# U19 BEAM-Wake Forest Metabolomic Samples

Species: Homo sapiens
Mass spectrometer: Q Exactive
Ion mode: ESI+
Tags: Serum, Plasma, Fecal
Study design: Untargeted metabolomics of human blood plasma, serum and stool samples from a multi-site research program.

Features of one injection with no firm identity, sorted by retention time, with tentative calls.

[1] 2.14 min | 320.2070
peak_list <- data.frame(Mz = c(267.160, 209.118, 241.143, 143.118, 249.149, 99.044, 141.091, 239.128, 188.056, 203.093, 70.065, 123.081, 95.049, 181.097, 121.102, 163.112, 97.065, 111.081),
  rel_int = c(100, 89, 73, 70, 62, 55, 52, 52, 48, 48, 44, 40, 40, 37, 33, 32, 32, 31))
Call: Tentative composition C15H30NO6+. Confidence 0.78.
Peak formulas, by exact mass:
m/z 95.049 C6H7O+
m/z 97.065 C6H9O+
m/z 99.044 C5H7O2+
m/z 111.081 C7H11O+
m/z 121.102 C9H13+
m/z 123.081 C8H11O+
m/z 141.091 C8H13O2+
m/z 163.112 C11H15O+
m/z 209.118 C12H17O3+
m/z 239.128 C13H19O4+ (loss of C2H11NO2)
m/z 241.143 C13H21O4+ (loss of C2H9NO2)
m/z 249.149 C15H21O3+ (loss of H9NO3)
m/z 267.160 C15H23O4+ (loss of 2 H2O + NH3)

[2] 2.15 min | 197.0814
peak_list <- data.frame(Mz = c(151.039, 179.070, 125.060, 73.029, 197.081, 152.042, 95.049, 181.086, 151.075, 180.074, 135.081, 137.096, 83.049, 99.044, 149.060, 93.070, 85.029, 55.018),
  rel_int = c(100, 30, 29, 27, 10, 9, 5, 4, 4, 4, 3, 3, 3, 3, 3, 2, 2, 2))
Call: [M+H]+ of C10H12O4; best candidate, uncertain: beta-Hydroxypropiovanillone, COc1cc(C(=O)CCO)ccc1O. Class: Organooxygen compounds. Confidence 0.56.
Peak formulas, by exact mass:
m/z 73.029 C3H5O2+
m/z 95.049 C6H7O+
m/z 125.060 C7H9O2+ (loss of C3H4O2)
m/z 151.039 C8H7O3+ (loss of C2H6O)
m/z 151.075 C9H11O2+ (loss of CH2O2)
m/z 179.070 C10H11O3+ (loss of H2O)
m/z 197.081 precursor
Structure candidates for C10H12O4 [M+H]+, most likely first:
0.56 beta-Hydroxypropiovanillone, COc1cc(C(=O)CCO)ccc1O
0.03 3-hydroxy-1-(3-hydroxy-4-methoxyphenyl)propan-1-one, COc1ccc(C(=O)CCO)cc1O
0.41 none of these

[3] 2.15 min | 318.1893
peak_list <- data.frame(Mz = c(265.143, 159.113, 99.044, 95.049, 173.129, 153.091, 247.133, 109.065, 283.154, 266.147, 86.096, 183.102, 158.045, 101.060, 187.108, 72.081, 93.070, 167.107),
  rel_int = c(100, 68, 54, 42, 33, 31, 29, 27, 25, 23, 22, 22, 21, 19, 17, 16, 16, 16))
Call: Low-mass fragments fit 173.129 C8H17N2O2+, 159.113 C7H15N2O2+, 158.045 C6H8NO4+, 109.065 C7H9O+, 101.060 C5H9O2+, 99.044 C5H7O2+, 95.049 C6H7O+, 93.070 C7H9+, 86.096 C5H12N+, 72.081 C4H10N+. No formula scored well. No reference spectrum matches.

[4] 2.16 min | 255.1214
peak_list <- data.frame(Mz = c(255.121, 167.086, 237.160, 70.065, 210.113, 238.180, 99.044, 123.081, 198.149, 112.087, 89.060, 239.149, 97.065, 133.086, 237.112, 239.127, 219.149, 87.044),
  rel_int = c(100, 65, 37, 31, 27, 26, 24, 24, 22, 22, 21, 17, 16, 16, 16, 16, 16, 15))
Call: Losses from the precursor: H2O to 237.112. Low-mass fragments fit 133.086 C6H13O3+, 123.081 C8H11O+, 112.087 C5H10N3+, 99.044 C5H7O2+, 97.065 C6H9O+, 89.060 C4H9O2+, 87.044 C4H7O2+, 70.065 C4H8N+. No formula scored well. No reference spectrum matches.

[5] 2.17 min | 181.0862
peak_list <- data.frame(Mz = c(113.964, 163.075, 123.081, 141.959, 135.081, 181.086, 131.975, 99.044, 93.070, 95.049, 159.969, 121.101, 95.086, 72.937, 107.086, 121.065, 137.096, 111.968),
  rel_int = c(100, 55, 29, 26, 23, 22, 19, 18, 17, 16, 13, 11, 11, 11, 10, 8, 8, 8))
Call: Ion formula C10H13O3+; adduct and structure open. Confidence 0.99.
Peak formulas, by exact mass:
m/z 93.070 C7H9+ (loss of C3H4O3)
m/z 95.049 C6H7O+ (loss of C4H6O2)
m/z 95.086 C7H11+ (loss of C3H2O3)
m/z 99.044 C5H7O2+ (loss of C5H6O)
m/z 107.086 C8H11+ (loss of C2H2O3)
m/z 121.065 C8H9O+ (loss of C2H4O2)
m/z 123.081 C8H11O+ (loss of C2H2O2)
m/z 135.081 C9H11O+ (loss of CH2O2)
m/z 137.096 C9H13O+ (loss of CO2)
m/z 163.075 C10H11O2+ (loss of H2O)
m/z 181.086 precursor

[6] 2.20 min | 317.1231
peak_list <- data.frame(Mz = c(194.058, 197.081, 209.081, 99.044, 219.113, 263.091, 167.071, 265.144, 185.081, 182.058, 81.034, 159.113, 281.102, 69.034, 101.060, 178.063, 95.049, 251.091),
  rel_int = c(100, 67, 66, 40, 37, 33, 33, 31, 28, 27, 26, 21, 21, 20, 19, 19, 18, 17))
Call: Losses from the precursor: 2 H2O to 281.102, 3 H2O to 263.091, C5H8O4 to 185.081. Low-mass fragments fit 167.071 C9H11O3+, 159.113 C7H15N2O2+, 101.060 C5H9O2+, 99.044 C5H7O2+, 95.049 C6H7O+, 81.034 C5H5O+, 69.034 C4H5O+. No formula scored well. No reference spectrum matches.

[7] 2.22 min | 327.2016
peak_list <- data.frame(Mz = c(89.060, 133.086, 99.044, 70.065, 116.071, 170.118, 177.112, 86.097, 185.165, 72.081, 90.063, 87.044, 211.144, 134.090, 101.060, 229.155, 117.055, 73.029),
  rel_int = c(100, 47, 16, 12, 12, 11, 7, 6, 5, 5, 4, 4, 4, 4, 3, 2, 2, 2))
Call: Low-mass fragments fit 170.118 C9H16NO2+, 133.086 C6H13O3+, 116.071 C5H10NO2+, 99.044 C5H7O2+, 89.060 C4H9O2+, 86.097 C5H12N+, 72.081 C4H10N+, 70.065 C4H8N+. No formula scored well. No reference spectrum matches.

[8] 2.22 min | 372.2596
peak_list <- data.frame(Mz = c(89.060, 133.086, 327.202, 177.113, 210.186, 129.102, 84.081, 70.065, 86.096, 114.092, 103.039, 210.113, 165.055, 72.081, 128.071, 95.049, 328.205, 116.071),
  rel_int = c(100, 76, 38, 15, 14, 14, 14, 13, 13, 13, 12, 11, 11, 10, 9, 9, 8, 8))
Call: Ion C16H38NO8+, likely [M+NH4]+ of C16H34O8; structure open. A better scan would help confirm this. Confidence 0.80.
Peak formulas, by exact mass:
m/z 89.060 C4H9O2+
m/z 95.049 C6H7O+
m/z 103.039 C4H7O3+
m/z 133.086 C6H13O3+
m/z 165.055 C9H9O3+
m/z 177.113 C8H17O4+
m/z 210.186 C13H24NO+
m/z 327.202 C14H31O8+ (loss of C2H7N)

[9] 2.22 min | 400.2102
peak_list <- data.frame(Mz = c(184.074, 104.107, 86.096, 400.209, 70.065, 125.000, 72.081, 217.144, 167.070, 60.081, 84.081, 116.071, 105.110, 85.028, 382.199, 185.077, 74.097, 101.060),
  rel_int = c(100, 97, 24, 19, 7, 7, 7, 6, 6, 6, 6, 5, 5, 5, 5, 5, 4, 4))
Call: Ion C16H35NO8P+, likely [M+H]+ of C16H34NO8P; structure open. Class: Glycerophospholipids. Confidence 0.88.
Peak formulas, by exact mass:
m/z 60.081 C3H10N+
m/z 70.065 C4H8N+
m/z 72.081 C4H10N+
m/z 84.081 C5H10N+
m/z 85.028 C4H5O2+
m/z 86.096 C5H12N+
m/z 104.107 C5H14NO+
m/z 116.071 C5H10NO2+
m/z 125.000 C2H6O4P+
m/z 167.070 C9H11O3+
m/z 184.074 C5H15NO4P+
m/z 217.144 C11H21O4+
m/z 382.199 C16H33NO7P+ (loss of H2O)
m/z 400.209 precursor

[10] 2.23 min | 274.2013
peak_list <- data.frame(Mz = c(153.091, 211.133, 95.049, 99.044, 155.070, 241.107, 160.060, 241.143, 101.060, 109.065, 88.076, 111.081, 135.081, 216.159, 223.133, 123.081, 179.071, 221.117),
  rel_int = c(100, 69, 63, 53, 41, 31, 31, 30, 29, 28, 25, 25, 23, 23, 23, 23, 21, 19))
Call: Tentative composition C14H28NO4+. Confidence 0.69.
Peak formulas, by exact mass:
m/z 95.049 C6H7O+
m/z 99.044 C5H7O2+
m/z 101.060 C5H9O2+
m/z 109.065 C7H9O+
m/z 111.081 C7H11O+
m/z 123.081 C8H11O+
m/z 135.081 C9H11O+
m/z 160.060 C6H10NO4+
m/z 211.133 C12H19O3+ (loss of C2H9NO)
m/z 216.159 C11H22NO3+ (loss of C3H6O)

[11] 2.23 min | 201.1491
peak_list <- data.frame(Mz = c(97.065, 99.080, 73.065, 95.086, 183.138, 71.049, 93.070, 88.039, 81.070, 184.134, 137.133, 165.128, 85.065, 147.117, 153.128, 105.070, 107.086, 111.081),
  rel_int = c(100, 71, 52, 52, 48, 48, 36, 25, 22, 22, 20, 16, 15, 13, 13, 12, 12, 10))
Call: Ion C11H21O3+, likely [M+H]+ of C11H20O3; structure open. Confidence 0.85.
Peak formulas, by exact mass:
m/z 71.049 C4H7O+
m/z 73.065 C4H9O+
m/z 81.070 C6H9+
m/z 85.065 C5H9O+
m/z 93.070 C7H9+
m/z 95.086 C7H11+
m/z 97.065 C6H9O+
m/z 99.080 C6H11O+
m/z 105.070 C8H9+ (loss of C3H12O3)
m/z 107.086 C8H11+ (loss of C3H10O3)
m/z 111.081 C7H11O+ (loss of C4H10O2)
m/z 137.133 C10H17+ (loss of CH2O2 + H2O)
m/z 147.117 C11H15+ (loss of 3 H2O)
m/z 153.128 C10H17O+ (loss of CH4O2)
m/z 165.128 C11H17O+ (loss of 2 H2O)
m/z 183.138 C11H19O2+ (loss of H2O)

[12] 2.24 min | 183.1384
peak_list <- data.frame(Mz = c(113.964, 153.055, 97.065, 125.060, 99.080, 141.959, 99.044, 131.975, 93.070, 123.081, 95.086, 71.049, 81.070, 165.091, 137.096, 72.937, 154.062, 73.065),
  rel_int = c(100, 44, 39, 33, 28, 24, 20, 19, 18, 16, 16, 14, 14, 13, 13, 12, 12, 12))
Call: Ion formula C11H19O2+; adduct and structure open. A better scan would help confirm this. Some main peaks are unassigned, so the spectrum may be mixed.

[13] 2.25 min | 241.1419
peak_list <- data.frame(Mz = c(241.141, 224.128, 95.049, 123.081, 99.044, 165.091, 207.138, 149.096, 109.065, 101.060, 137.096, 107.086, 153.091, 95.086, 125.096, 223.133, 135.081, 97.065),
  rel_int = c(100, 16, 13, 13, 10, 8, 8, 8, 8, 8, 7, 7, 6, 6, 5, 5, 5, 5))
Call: Tentative composition C11H22NaO4+. This ion alone may not settle the call. Confidence 0.53.
Peak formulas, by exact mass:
m/z 95.049 C6H7O+
m/z 95.086 C7H11+
m/z 97.065 C6H9O+
m/z 99.044 C5H7O2+
m/z 101.060 C5H9O2+
m/z 107.086 C8H11+
m/z 109.065 C7H9O+
m/z 123.081 C8H11O+
m/z 125.096 C8H13O+
m/z 135.081 C9H11O+
m/z 137.096 C9H13O+
m/z 149.096 C10H13O+ (loss of CH9NaO3)
m/z 153.091 C9H13O2+ (loss of C2H9NaO2)
m/z 241.141 precursor

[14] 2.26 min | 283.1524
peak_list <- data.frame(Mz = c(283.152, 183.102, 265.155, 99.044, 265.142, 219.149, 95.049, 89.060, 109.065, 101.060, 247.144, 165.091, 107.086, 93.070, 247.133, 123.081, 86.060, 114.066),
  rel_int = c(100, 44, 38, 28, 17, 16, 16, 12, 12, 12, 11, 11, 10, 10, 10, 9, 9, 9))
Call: Losses from the precursor: H2O to 265.142, 2 H2O to 247.133. Low-mass fragments fit 123.081 C8H11O+, 114.066 C4H8N3O+, 109.065 C7H9O+, 107.086 C8H11+, 101.060 C5H9O2+, 99.044 C5H7O2+, 95.049 C6H7O+, 93.070 C7H9+, 89.060 C4H9O2+, 86.060 C4H8NO+. No formula scored well. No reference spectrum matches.

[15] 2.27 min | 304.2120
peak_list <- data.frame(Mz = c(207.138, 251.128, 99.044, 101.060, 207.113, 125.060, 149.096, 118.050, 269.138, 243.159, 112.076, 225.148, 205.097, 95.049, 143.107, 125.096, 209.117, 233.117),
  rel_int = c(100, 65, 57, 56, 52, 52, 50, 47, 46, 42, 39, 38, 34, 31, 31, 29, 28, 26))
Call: Tentative composition C15H30NO5+. Confidence 0.59.
Peak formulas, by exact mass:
m/z 95.049 C6H7O+
m/z 99.044 C5H7O2+
m/z 101.060 C5H9O2+
m/z 125.060 C7H9O2+
m/z 125.096 C8H13O+
m/z 143.107 C8H15O2+
m/z 149.096 C10H13O+
m/z 207.138 C13H19O2+ (loss of C2H11NO3)
m/z 209.117 C12H17O3+ (loss of C3H13NO2)
m/z 225.148 C13H21O3+ (loss of C2H9NO2)
m/z 243.159 C13H23O4+ (loss of C2H7NO)

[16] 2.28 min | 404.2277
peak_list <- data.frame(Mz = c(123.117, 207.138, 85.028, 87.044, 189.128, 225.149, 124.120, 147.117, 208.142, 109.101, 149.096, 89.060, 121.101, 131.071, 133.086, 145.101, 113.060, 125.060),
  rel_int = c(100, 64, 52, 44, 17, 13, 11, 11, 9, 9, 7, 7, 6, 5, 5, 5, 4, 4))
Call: Tentatively CC(=O)C=C(O)C1=C(C)CC(OC2OC(CO)C(O)C(O)C2O)CC1(C)C or a related isomer (C19H30O8, [M+NH4]+). Class: Prenol lipids. Confidence 0.51.
Peak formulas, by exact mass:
m/z 85.028 C4H5O2+
m/z 87.044 C4H7O2+
m/z 89.060 C4H9O2+
m/z 109.101 C8H13+
m/z 113.060 C6H9O2+
m/z 121.101 C9H13+
m/z 123.117 C9H15+
m/z 125.060 C7H9O2+
m/z 131.071 C6H11O3+
m/z 133.086 C6H13O3+
m/z 145.101 C11H13+
m/z 147.117 C11H15+
m/z 149.096 C10H13O+
m/z 189.128 C13H17O+
m/z 207.138 C13H19O2+
m/z 225.149 C13H21O3+
Structure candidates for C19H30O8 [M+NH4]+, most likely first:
0.30 CC(=O)C=C(O)C1=C(C)CC(OC2OC(CO)C(O)C(O)C2O)CC1(C)C
0.05 CC(=O)C=CC12OC1(C)CC(OC1OC(CO)C(O)C(O)C1O)CC2(C)C
0.04 Citroside A, CC(=O)C=C=C1C(C)(C)CC(O)CC1(C)OC1OC(CO)C(O)C(O)C1O
0.61 none of these

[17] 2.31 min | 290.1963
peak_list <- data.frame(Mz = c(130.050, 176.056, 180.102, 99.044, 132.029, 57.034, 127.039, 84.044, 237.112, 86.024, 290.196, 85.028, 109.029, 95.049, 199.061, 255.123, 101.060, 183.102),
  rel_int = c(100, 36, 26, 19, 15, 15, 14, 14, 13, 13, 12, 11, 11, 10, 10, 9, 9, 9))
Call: Tentative composition C14H28NO5+. A better scan would help confirm this. Confidence 0.78.
Peak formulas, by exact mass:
m/z 57.034 C3H5O+
m/z 84.044 C4H6NO+
m/z 85.028 C4H5O2+
m/z 86.024 C3H4NO2+
m/z 95.049 C6H7O+
m/z 99.044 C5H7O2+
m/z 101.060 C5H9O2+
m/z 109.029 C6H5O2+
m/z 127.039 C6H7O3+
m/z 130.050 C5H8NO3+
m/z 132.029 C4H6NO4+
m/z 176.056 C6H10NO5+
m/z 290.196 precursor

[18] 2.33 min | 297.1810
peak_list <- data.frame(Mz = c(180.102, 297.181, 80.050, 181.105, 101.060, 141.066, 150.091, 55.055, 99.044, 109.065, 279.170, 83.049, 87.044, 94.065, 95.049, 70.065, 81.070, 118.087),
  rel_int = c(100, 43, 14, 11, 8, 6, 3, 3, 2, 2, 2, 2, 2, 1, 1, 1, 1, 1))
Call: Ion formula C15H25N2O4+; adduct and structure open. A better scan would help confirm this. Confidence 0.95.
Peak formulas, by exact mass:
m/z 80.050 C5H6N+
m/z 101.060 C5H9O2+
m/z 141.066 C6H9N2O2+
m/z 180.102 C10H14NO2+
m/z 297.181 precursor

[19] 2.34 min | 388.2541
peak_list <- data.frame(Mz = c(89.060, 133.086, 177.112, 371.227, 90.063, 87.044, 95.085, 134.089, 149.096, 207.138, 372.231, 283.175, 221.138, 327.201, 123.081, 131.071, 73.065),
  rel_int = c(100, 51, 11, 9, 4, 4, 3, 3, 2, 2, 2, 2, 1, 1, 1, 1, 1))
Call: [M+NH4]+ of C16H34O9; best candidate, uncertain: Octaethylene glycol, OCCOCCOCCOCCOCCOCCOCCOCCO. Class: Organooxygen compounds. Confidence 0.67.
Peak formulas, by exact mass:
m/z 89.060 C4H9O2+
m/z 133.086 C6H13O3+
m/z 177.112 C8H17O4+
m/z 371.227 C16H35O9+ (loss of NH3)
Structure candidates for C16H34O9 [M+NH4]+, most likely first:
0.67 Octaethylene glycol, OCCOCCOCCOCCOCCOCCOCCOCCO
0.33 none of these

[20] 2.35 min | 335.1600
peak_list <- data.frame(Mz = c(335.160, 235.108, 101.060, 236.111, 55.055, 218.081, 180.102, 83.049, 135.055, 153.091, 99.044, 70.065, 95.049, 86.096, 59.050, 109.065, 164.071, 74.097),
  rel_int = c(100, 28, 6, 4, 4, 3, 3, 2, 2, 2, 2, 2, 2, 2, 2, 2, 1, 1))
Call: Tentative formulas, best first: C17H23N2O5+ 0.71. Under C17H23N2O5+: main product ions: 235.108 C12H15N2O3+, 218.081 C12H12NO3+, 180.102 C10H14NO2+, 164.071 C9H10NO2+, 153.091 C9H13O2+, 135.055 C7H7N2O+, 109.065 C7H9O+, 101.060 C5H9O2+, 99.044 C5H7O2+, 95.049 C6H7O+, 86.096 C5H12N+, 83.049 C5H7O+, 74.097 C4H12N+, 70.065 C4H8N+, 59.050 C3H7O+, 55.055 C4H7+. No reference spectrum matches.

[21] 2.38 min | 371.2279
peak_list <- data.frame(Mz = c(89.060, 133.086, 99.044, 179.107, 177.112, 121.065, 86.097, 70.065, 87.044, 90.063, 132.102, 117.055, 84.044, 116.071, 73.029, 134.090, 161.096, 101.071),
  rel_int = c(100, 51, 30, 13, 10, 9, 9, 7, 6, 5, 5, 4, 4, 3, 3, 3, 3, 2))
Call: [M+H]+ of C16H34O9, probably Octaethylene glycol, OCCOCCOCCOCCOCCOCCOCCOCCO. Confidence 0.87.
Peak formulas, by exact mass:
m/z 87.044 C4H7O2+
m/z 89.060 C4H9O2+ (*CCOCCO)
m/z 99.044 C5H7O2+
m/z 117.055 C5H9O3+
m/z 121.065 C8H9O+
m/z 133.086 C6H13O3+ (*CCOCCOCCO)
m/z 177.112 C8H17O4+ (*CCOCCOCCOCCO)
m/z 179.107 C11H15O2+
Structure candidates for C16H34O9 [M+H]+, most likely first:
0.87 Octaethylene glycol, OCCOCCOCCOCCOCCOCCOCCOCCO
0.13 none of these

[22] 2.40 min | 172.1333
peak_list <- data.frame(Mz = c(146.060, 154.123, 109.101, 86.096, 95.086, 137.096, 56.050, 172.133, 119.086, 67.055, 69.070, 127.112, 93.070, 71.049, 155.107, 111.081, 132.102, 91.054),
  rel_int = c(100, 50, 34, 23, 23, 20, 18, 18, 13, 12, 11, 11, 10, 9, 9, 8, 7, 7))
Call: Ion formula C9H18NO2+; adduct and structure open. Confidence 0.98.
Peak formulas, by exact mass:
m/z 56.050 C3H6N+
m/z 67.055 C5H7+
m/z 69.070 C5H9+
m/z 71.049 C4H7O+
m/z 86.096 C5H12N+ (loss of C4H6O2)
m/z 91.054 C7H7+ (loss of C2H11NO2)
m/z 93.070 C7H9+ (loss of C2H9NO2)
m/z 95.086 C7H11+ (loss of C2H7NO2)
m/z 109.101 C8H13+ (loss of CH5NO2)
m/z 111.081 C7H11O+ (loss of C2H7NO)
m/z 119.086 C9H11+ (loss of 2 H2O + NH3)
m/z 127.112 C8H15O+ (loss of CH3NO)
m/z 132.102 C6H14NO2+ (loss of C3H4)
m/z 137.096 C9H13O+ (loss of H2O + NH3)
m/z 154.123 C9H16NO+ (loss of H2O)
m/z 155.107 C9H15O2+ (loss of NH3)
m/z 172.133 precursor

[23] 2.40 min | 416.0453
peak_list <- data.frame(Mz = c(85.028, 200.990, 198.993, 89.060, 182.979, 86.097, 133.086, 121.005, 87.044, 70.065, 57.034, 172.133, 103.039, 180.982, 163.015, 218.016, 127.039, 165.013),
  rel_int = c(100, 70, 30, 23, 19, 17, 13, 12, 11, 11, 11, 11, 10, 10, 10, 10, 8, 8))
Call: Tentatively Sucralose, OCC1OC(OC2(CCl)OC(CCl)C(O)C2O)C(O)C(O)C1Cl or a related isomer (C12H19Cl3O8, [M+NH4]+). The selected precursor is its M+2 isotope peak. Confidence 0.50.

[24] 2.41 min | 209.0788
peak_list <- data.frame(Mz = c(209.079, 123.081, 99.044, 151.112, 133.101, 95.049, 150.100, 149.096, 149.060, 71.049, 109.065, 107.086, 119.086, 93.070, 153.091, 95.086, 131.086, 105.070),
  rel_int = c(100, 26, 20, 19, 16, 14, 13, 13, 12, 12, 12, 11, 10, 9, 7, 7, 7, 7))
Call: Ion C9H14NaO4+, likely [M+Na]+ of C9H14O4; structure open. This ion alone may not settle the call. Confidence 0.82.
Peak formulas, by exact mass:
m/z 71.049 C4H7O+
m/z 93.070 C7H9+
m/z 95.049 C6H7O+
m/z 95.086 C7H11+
m/z 99.044 C5H7O2+
m/z 105.070 C8H9+
m/z 107.086 C8H11+
m/z 109.065 C7H9O+
m/z 123.081 C8H11O+ (loss of CH3NaO3)
m/z 149.060 C9H9O2+ (loss of H5NaO2)
m/z 209.079 precursor

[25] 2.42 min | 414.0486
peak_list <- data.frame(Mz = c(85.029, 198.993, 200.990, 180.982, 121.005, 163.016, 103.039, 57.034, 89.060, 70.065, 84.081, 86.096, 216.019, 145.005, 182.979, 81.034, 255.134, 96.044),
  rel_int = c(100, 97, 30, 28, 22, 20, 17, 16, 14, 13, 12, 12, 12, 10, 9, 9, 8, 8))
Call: Likely Sucralose, OCC1OC(OC2(CCl)OC(CCl)C(O)C2O)C(O)C(O)C1Cl or a close isomer (C12H19Cl3O8, [M+NH4]+). Class: Organooxygen compounds. Confidence 0.85.
Peak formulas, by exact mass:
m/z 57.034 C3H5O+
m/z 81.034 C5H5O+
m/z 85.029 C4H5O2+
m/z 89.060 C4H9O2+
m/z 103.039 C4H7O3+
m/z 121.005 C4H6ClO2+
m/z 145.005 C6H6ClO2+
m/z 163.016 C6H8ClO3+
m/z 180.982 C6H7Cl2O2+
m/z 198.993 C6H9Cl2O3+
m/z 216.019 C6H12Cl2NO3+
Structure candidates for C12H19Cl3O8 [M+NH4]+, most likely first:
0.44 Sucralose, OCC1OC(OC2(CCl)OC(CCl)C(O)C2O)C(O)C(O)C1Cl
0.08 OCC1OC(CCl)(OC2OC(CCl)C(Cl)C(O)C2O)C(O)C1O
0.06 OC1C(CCl)OC(OC2(CCl)OC(CCl)C(O)C2O)C(O)C1O
0.05 OCC1(OC2OC(CCl)C(Cl)C(O)C2O)OC(CCl)C(O)C1O
0.37 none of these
